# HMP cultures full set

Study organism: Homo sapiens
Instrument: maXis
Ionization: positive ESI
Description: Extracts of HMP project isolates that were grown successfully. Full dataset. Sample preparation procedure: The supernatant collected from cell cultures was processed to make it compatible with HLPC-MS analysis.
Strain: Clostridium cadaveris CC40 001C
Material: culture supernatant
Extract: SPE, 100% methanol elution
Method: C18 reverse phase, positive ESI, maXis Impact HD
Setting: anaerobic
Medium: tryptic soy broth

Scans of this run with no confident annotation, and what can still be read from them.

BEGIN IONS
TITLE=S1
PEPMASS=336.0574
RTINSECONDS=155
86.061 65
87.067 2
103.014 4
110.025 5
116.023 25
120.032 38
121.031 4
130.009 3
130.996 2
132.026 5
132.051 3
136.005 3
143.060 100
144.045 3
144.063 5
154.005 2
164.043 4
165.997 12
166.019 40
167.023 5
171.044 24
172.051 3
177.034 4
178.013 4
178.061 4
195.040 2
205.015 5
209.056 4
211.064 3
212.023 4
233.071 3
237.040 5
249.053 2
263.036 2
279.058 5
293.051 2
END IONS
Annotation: By mass alone: 86.061 C4H8NO+. Ranked ion formulas (unconfirmed): C8H16N3NaO8P+, score 0.10.

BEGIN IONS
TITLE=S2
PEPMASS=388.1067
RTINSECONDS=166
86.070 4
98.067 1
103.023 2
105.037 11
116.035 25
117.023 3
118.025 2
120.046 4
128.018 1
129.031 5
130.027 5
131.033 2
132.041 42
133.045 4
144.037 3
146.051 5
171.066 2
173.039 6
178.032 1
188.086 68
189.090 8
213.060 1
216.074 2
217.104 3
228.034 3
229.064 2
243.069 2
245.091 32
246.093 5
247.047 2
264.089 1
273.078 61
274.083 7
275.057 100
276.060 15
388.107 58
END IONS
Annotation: No confident match or formula.

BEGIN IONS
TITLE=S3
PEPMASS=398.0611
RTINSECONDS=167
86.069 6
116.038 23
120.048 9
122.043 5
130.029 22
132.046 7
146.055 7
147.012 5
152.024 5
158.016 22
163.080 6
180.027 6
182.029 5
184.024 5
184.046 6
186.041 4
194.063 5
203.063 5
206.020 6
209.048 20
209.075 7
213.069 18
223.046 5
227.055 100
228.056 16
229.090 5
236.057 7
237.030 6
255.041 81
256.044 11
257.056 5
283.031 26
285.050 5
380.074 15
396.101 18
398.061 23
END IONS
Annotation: Ranked ion formulas (unconfirmed): C16H14F2N3O5S+, score 0.30.

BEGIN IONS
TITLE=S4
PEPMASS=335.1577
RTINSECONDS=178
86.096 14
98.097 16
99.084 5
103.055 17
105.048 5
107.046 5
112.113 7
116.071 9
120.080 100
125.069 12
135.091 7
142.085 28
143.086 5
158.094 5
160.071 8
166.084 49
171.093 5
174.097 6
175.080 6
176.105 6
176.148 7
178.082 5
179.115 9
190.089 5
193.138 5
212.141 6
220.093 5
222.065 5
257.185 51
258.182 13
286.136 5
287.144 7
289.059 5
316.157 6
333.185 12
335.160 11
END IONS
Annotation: By mass alone: 116.071 C5H10NO2+, 112.113 C7H14N+, 98.097 C6H12N+, 86.096 C5H12N+.

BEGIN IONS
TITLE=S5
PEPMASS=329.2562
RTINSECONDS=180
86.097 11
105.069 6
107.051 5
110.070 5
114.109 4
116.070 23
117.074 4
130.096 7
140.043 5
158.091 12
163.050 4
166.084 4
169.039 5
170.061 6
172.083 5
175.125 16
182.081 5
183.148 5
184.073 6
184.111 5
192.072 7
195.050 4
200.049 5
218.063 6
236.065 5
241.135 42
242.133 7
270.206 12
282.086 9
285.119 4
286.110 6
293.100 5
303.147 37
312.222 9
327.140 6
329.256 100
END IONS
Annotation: Tentative composition C16H33N4O3+. A better scan would help confirm this.

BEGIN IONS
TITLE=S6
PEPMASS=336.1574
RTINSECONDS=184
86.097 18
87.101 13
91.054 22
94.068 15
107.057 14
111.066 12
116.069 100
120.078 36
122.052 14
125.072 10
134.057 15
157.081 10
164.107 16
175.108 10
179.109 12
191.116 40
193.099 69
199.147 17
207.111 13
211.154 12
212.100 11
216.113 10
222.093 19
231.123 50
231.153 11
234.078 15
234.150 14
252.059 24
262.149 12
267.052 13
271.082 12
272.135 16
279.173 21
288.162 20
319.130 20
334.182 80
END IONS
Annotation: Precursor loses NH3 to 319.130. By mass alone: 125.072 C6H9N2O+, 116.069 C5H10NO2+, 91.054 C7H7+, 86.097 C5H12N+. Possible markers: 91.054 (benzyl or tropylium), 86.097 (leucine or isoleucine immonium).

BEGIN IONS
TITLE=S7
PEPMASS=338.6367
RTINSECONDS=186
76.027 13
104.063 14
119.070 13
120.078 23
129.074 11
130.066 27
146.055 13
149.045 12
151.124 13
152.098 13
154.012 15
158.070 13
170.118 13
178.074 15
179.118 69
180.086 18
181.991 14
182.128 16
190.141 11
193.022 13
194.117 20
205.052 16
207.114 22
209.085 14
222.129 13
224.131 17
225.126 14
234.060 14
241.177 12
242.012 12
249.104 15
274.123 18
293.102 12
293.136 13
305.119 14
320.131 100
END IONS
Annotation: By mass alone: 130.066 C9H8N+, 119.070 C5H11O3+. Possible markers: 130.066 (indole methylene).

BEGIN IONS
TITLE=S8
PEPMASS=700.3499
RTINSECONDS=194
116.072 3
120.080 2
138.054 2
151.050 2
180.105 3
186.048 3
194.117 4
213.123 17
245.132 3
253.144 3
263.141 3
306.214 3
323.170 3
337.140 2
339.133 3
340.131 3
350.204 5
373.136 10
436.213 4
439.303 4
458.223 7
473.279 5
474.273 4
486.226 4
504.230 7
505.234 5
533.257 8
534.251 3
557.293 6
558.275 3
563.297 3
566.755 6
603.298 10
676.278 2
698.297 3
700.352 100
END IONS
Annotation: Tentative composition C33H51N5NaO10+. Another ion of the same compound would help confirm this. Estimated probability 0.79.
Annotated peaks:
  120.080 C8H10N+
  138.054 C7H8NO2+
  151.050 C7H7N2O2+
  186.048 C4H9N3NaO4+
  194.117 C11H16NO2+
  245.132 C19H17+
  700.352 C33H51N5NaO10+ precursor
